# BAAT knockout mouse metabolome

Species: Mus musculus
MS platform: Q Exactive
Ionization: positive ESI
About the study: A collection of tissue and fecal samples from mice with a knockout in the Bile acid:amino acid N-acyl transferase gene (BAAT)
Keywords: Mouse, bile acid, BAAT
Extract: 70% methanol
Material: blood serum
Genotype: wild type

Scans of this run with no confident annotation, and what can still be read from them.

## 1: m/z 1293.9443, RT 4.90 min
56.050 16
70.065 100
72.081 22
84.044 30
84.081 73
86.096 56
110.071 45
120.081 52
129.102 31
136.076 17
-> Small ions: 129.102 C6H13N2O+, 120.081 C8H10N+, 110.071 C5H8N3+, 86.096 C5H12N+, 84.081 C5H10N+, 84.044 C4H6NO+, 72.081 C4H10N+, 70.065 C4H8N+. Possible markers: 120.081 (phenylalanine immonium), 110.071 (histidine immonium), 86.096 (leucine or isoleucine immonium).

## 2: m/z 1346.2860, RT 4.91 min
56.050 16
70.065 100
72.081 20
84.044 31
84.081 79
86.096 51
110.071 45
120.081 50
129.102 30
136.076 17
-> Small ions: 129.102 C6H13N2O+, 120.081 C8H10N+, 110.071 C5H8N3+, 86.096 C5H12N+, 84.081 C5H10N+, 84.044 C4H6NO+, 72.081 C4H10N+, 70.065 C4H8N+. Possible markers: 120.081 (phenylalanine immonium), 110.071 (histidine immonium), 86.096 (leucine or isoleucine immonium).

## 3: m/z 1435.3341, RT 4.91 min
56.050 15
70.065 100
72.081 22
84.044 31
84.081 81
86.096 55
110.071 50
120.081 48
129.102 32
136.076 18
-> Small ions: 129.102 C6H13N2O+, 120.081 C8H10N+, 110.071 C5H8N3+, 86.096 C5H12N+, 84.081 C5H10N+, 84.044 C4H6NO+, 72.081 C4H10N+, 70.065 C4H8N+. Possible markers: 120.081 (phenylalanine immonium), 110.071 (histidine immonium), 86.096 (leucine or isoleucine immonium).

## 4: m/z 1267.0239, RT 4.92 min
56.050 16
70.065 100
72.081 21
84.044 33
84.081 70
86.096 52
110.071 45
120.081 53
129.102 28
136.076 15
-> Small ions: 129.102 C6H13N2O+, 120.081 C8H10N+, 110.071 C5H8N3+, 86.096 C5H12N+, 84.081 C5H10N+, 84.044 C4H6NO+, 72.081 C4H10N+, 70.065 C4H8N+. Possible markers: 120.081 (phenylalanine immonium), 110.071 (histidine immonium), 86.096 (leucine or isoleucine immonium).

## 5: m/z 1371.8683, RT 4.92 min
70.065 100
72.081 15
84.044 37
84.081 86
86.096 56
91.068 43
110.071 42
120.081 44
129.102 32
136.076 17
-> Small ions: 136.076 C8H10NO+, 129.102 C6H13N2O+, 120.081 C8H10N+, 110.071 C5H8N3+, 86.096 C5H12N+, 84.081 C5H10N+, 84.044 C4H6NO+, 70.065 C4H8N+. Possible markers: 136.076 (tyrosine immonium), 120.081 (phenylalanine immonium), 110.071 (histidine immonium).

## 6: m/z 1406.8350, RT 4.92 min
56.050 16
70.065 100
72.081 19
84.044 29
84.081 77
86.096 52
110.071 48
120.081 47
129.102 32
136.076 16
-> Small ions: 129.102 C6H13N2O+, 120.081 C8H10N+, 110.071 C5H8N3+, 86.096 C5H12N+, 84.081 C5H10N+, 84.044 C4H6NO+, 72.081 C4H10N+, 70.065 C4H8N+. Possible markers: 120.081 (phenylalanine immonium), 110.071 (histidine immonium), 86.096 (leucine or isoleucine immonium).

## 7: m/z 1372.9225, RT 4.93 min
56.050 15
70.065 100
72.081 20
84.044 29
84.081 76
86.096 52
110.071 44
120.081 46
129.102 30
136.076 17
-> Small ions: 129.102 C6H13N2O+, 120.081 C8H10N+, 110.071 C5H8N3+, 86.096 C5H12N+, 84.081 C5H10N+, 84.044 C4H6NO+, 72.081 C4H10N+, 70.065 C4H8N+. Possible markers: 120.081 (phenylalanine immonium), 110.071 (histidine immonium), 86.096 (leucine or isoleucine immonium).

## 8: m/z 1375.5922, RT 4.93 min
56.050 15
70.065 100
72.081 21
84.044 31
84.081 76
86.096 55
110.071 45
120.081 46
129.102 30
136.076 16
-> Small ions: 129.102 C6H13N2O+, 120.081 C8H10N+, 110.071 C5H8N3+, 86.096 C5H12N+, 84.081 C5H10N+, 84.044 C4H6NO+, 72.081 C4H10N+, 70.065 C4H8N+. Possible markers: 120.081 (phenylalanine immonium), 110.071 (histidine immonium), 86.096 (leucine or isoleucine immonium).

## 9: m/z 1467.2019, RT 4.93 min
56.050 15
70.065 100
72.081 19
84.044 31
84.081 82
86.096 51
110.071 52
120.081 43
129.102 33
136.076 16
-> Small ions: 129.102 C6H13N2O+, 120.081 C8H10N+, 110.071 C5H8N3+, 86.096 C5H12N+, 84.081 C5H10N+, 84.044 C4H6NO+, 72.081 C4H10N+, 70.065 C4H8N+. Possible markers: 120.081 (phenylalanine immonium), 110.071 (histidine immonium), 86.096 (leucine or isoleucine immonium).

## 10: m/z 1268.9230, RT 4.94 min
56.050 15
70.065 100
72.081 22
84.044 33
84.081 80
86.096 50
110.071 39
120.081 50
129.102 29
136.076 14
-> Small ions: 129.102 C6H13N2O+, 120.081 C8H10N+, 110.071 C5H8N3+, 86.096 C5H12N+, 84.081 C5H10N+, 84.044 C4H6NO+, 72.081 C4H10N+, 70.065 C4H8N+. Possible markers: 120.081 (phenylalanine immonium), 110.071 (histidine immonium), 86.096 (leucine or isoleucine immonium).

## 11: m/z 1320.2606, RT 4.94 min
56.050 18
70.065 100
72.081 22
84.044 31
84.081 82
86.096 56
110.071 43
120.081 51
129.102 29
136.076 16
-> Small ions: 129.102 C6H13N2O+, 120.081 C8H10N+, 110.071 C5H8N3+, 86.096 C5H12N+, 84.081 C5H10N+, 84.044 C4H6NO+, 72.081 C4H10N+, 70.065 C4H8N+. Possible markers: 120.081 (phenylalanine immonium), 110.071 (histidine immonium), 86.096 (leucine or isoleucine immonium).

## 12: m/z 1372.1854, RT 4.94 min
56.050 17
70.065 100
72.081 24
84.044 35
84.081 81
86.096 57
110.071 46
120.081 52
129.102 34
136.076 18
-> Small ions: 129.102 C6H13N2O+, 120.081 C8H10N+, 110.071 C5H8N3+, 86.096 C5H12N+, 84.081 C5H10N+, 84.044 C4H6NO+, 72.081 C4H10N+, 70.065 C4H8N+. Possible markers: 120.081 (phenylalanine immonium), 110.071 (histidine immonium), 86.096 (leucine or isoleucine immonium).

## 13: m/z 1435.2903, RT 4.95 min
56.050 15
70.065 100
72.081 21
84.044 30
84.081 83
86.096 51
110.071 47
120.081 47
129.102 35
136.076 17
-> Small ions: 129.102 C6H13N2O+, 120.081 C8H10N+, 110.071 C5H8N3+, 86.096 C5H12N+, 84.081 C5H10N+, 84.044 C4H6NO+, 72.081 C4H10N+, 70.065 C4H8N+. Possible markers: 120.081 (phenylalanine immonium), 110.071 (histidine immonium), 86.096 (leucine or isoleucine immonium).

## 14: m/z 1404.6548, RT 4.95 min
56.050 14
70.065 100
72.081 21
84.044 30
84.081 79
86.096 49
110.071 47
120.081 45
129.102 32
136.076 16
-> Small ions: 129.102 C6H13N2O+, 120.081 C8H10N+, 110.071 C5H8N3+, 86.096 C5H12N+, 84.081 C5H10N+, 84.044 C4H6NO+, 72.081 C4H10N+, 70.065 C4H8N+. Possible markers: 120.081 (phenylalanine immonium), 110.071 (histidine immonium), 86.096 (leucine or isoleucine immonium).

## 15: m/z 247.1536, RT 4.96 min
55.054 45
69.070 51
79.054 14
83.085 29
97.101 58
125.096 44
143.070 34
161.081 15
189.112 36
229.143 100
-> Tentatively 9-(3-hydroxypropoxy)-9-oxononanoic acid, O=C(O)CCCCCCCC(=O)OCCCO (C12H22O5, [M+H]+).
Structure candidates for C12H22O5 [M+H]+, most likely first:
  56% 9-(3-hydroxypropoxy)-9-oxononanoic acid, O=C(O)CCCCCCCC(=O)OCCCO
  8% 7-(5-hydroxypentoxy)-7-oxoheptanoic acid, O=C(O)CCCCCC(=O)OCCCCCO
  4% 9-(2-hydroxypropoxy)-9-oxononanoic acid, CC(O)COC(=O)CCCCCCCC(=O)O
  32% something else

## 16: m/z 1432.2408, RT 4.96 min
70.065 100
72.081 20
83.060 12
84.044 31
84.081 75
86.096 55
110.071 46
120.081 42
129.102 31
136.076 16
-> Small ions: 129.102 C6H13N2O+, 120.081 C8H10N+, 110.071 C5H8N3+, 86.096 C5H12N+, 84.081 C5H10N+, 84.044 C4H6NO+, 72.081 C4H10N+, 70.065 C4H8N+. Possible markers: 120.081 (phenylalanine immonium), 110.071 (histidine immonium), 86.096 (leucine or isoleucine immonium).

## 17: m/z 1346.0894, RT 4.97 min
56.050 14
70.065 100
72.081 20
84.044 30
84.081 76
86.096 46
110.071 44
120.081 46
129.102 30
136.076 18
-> Small ions: 129.102 C6H13N2O+, 120.081 C8H10N+, 110.071 C5H8N3+, 86.096 C5H12N+, 84.081 C5H10N+, 84.044 C4H6NO+, 72.081 C4H10N+, 70.065 C4H8N+. Possible markers: 120.081 (phenylalanine immonium), 110.071 (histidine immonium), 86.096 (leucine or isoleucine immonium).

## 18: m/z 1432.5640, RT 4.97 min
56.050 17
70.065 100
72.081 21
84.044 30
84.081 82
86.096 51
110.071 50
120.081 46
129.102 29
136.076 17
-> Small ions: 129.102 C6H13N2O+, 120.081 C8H10N+, 110.071 C5H8N3+, 86.096 C5H12N+, 84.081 C5H10N+, 84.044 C4H6NO+, 72.081 C4H10N+, 70.065 C4H8N+. Possible markers: 120.081 (phenylalanine immonium), 110.071 (histidine immonium), 86.096 (leucine or isoleucine immonium).

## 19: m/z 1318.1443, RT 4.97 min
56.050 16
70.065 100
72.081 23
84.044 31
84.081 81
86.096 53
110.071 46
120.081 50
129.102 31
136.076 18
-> Small ions: 129.102 C6H13N2O+, 120.081 C8H10N+, 110.071 C5H8N3+, 86.096 C5H12N+, 84.081 C5H10N+, 84.044 C4H6NO+, 72.081 C4H10N+, 70.065 C4H8N+. Possible markers: 120.081 (phenylalanine immonium), 110.071 (histidine immonium), 86.096 (leucine or isoleucine immonium).

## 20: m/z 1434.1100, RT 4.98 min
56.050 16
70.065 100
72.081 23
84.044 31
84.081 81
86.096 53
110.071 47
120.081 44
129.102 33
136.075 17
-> Small ions: 129.102 C6H13N2O+, 120.081 C8H10N+, 110.071 C5H8N3+, 86.096 C5H12N+, 84.081 C5H10N+, 84.044 C4H6NO+, 72.081 C4H10N+, 70.065 C4H8N+. Possible markers: 120.081 (phenylalanine immonium), 110.071 (histidine immonium), 86.096 (leucine or isoleucine immonium).

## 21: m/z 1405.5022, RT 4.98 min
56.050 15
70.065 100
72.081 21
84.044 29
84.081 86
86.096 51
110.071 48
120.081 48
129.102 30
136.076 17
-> Small ions: 129.102 C6H13N2O+, 120.081 C8H10N+, 110.071 C5H8N3+, 86.096 C5H12N+, 84.081 C5H10N+, 84.044 C4H6NO+, 72.081 C4H10N+, 70.065 C4H8N+. Possible markers: 120.081 (phenylalanine immonium), 110.071 (histidine immonium), 86.096 (leucine or isoleucine immonium).

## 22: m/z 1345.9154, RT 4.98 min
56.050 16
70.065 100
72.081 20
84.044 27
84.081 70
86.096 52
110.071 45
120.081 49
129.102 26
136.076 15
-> Small ions: 129.102 C6H13N2O+, 120.081 C8H10N+, 110.071 C5H8N3+, 86.096 C5H12N+, 84.081 C5H10N+, 84.044 C4H6NO+, 72.081 C4H10N+, 70.065 C4H8N+. Possible markers: 120.081 (phenylalanine immonium), 110.071 (histidine immonium), 86.096 (leucine or isoleucine immonium).

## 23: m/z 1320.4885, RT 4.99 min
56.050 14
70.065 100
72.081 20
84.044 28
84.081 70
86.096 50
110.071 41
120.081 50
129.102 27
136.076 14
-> Small ions: 129.102 C6H13N2O+, 120.081 C8H10N+, 110.071 C5H8N3+, 86.096 C5H12N+, 84.081 C5H10N+, 84.044 C4H6NO+, 72.081 C4H10N+, 70.065 C4H8N+. Possible markers: 120.081 (phenylalanine immonium), 110.071 (histidine immonium), 86.096 (leucine or isoleucine immonium).

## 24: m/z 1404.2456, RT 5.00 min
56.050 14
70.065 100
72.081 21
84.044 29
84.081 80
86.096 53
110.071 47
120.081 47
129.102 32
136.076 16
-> Small ions: 129.102 C6H13N2O+, 120.081 C8H10N+, 110.071 C5H8N3+, 86.096 C5H12N+, 84.081 C5H10N+, 84.044 C4H6NO+, 72.081 C4H10N+, 70.065 C4H8N+. Possible markers: 120.081 (phenylalanine immonium), 110.071 (histidine immonium), 86.096 (leucine or isoleucine immonium).

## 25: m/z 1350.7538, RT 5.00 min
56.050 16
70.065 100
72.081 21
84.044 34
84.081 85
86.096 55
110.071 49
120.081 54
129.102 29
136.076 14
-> Small ions: 129.102 C6H13N2O+, 120.081 C8H10N+, 110.071 C5H8N3+, 86.096 C5H12N+, 84.081 C5H10N+, 84.044 C4H6NO+, 72.081 C4H10N+, 70.065 C4H8N+. Possible markers: 120.081 (phenylalanine immonium), 110.071 (histidine immonium), 86.096 (leucine or isoleucine immonium).

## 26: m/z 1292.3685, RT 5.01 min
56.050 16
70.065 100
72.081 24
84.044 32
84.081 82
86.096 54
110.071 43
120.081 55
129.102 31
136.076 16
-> Small ions: 129.102 C6H13N2O+, 120.081 C8H10N+, 110.071 C5H8N3+, 86.096 C5H12N+, 84.081 C5H10N+, 84.044 C4H6NO+, 72.081 C4H10N+, 70.065 C4H8N+. Possible markers: 120.081 (phenylalanine immonium), 110.071 (histidine immonium), 86.096 (leucine or isoleucine immonium).

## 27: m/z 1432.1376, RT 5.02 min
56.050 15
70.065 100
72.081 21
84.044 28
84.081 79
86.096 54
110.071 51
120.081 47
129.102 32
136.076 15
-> Small ions: 129.102 C6H13N2O+, 120.081 C8H10N+, 110.071 C5H8N3+, 86.096 C5H12N+, 84.081 C5H10N+, 84.044 C4H6NO+, 72.081 C4H10N+, 70.065 C4H8N+. Possible markers: 120.081 (phenylalanine immonium), 110.071 (histidine immonium), 86.096 (leucine or isoleucine immonium).

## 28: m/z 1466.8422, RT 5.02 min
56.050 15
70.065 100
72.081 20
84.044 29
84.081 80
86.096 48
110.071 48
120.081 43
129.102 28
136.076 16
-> Small ions: 129.102 C6H13N2O+, 120.081 C8H10N+, 110.071 C5H8N3+, 86.096 C5H12N+, 84.081 C5H10N+, 84.044 C4H6NO+, 72.081 C4H10N+, 70.065 C4H8N+. Possible markers: 120.081 (phenylalanine immonium), 110.071 (histidine immonium), 86.096 (leucine or isoleucine immonium).

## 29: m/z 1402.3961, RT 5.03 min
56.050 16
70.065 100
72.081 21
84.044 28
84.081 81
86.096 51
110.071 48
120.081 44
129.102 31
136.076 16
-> Small ions: 129.102 C6H13N2O+, 120.081 C8H10N+, 110.071 C5H8N3+, 86.096 C5H12N+, 84.081 C5H10N+, 84.044 C4H6NO+, 72.081 C4H10N+, 70.065 C4H8N+. Possible markers: 120.081 (phenylalanine immonium), 110.071 (histidine immonium), 86.096 (leucine or isoleucine immonium).

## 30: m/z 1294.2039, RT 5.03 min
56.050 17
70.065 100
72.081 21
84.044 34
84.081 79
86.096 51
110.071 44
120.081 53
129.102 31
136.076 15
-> Small ions: 129.102 C6H13N2O+, 120.081 C8H10N+, 110.071 C5H8N3+, 86.096 C5H12N+, 84.081 C5H10N+, 84.044 C4H6NO+, 72.081 C4H10N+, 70.065 C4H8N+. Possible markers: 120.081 (phenylalanine immonium), 110.071 (histidine immonium), 86.096 (leucine or isoleucine immonium).
